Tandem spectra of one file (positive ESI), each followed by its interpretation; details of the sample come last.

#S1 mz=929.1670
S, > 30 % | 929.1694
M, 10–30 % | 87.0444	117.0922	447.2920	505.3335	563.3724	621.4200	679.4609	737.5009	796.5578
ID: Fragments with one fitting formula: 87.0444 C4H7O2+. Retention time: 572 s.

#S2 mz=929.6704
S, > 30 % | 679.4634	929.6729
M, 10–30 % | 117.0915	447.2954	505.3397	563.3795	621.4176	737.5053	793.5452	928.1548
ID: Fragments with one fitting formula: 117.0915 C6H13O2+. Retention time: 571 s.

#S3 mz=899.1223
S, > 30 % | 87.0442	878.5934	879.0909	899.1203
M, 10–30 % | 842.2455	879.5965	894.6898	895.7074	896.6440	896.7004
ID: Fragments with one fitting formula: 87.0442 C4H7O2+. Retention time: 571 s.

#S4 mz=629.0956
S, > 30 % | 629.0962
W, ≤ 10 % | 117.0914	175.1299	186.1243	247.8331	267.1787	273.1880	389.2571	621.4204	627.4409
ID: Fragments with one fitting formula: 117.0914 C6H13O2+. Retention time: 572 s.

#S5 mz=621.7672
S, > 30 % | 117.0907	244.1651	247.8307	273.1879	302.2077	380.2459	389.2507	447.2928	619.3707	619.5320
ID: No confident match or formula. Retention time: 573 s.

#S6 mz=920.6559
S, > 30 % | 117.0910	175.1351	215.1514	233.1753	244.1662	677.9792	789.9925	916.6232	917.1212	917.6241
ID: Fragments with one fitting formula: 117.0910 C6H13O2+. Retention time: 569 s.

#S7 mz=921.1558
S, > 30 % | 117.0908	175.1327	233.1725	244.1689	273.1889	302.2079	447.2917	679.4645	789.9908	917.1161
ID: Unknown. Retention time: 572 s.

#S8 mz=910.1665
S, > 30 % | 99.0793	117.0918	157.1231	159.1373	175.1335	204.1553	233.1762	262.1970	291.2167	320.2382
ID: Fragments with one fitting formula: 157.1231 C9H17O2+, 117.0918 C6H13O2+. Retention time: 574 s.

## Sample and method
Organism: Homo sapiens
Instrument: maXis
Material: feces
Title: Danone fermentation study
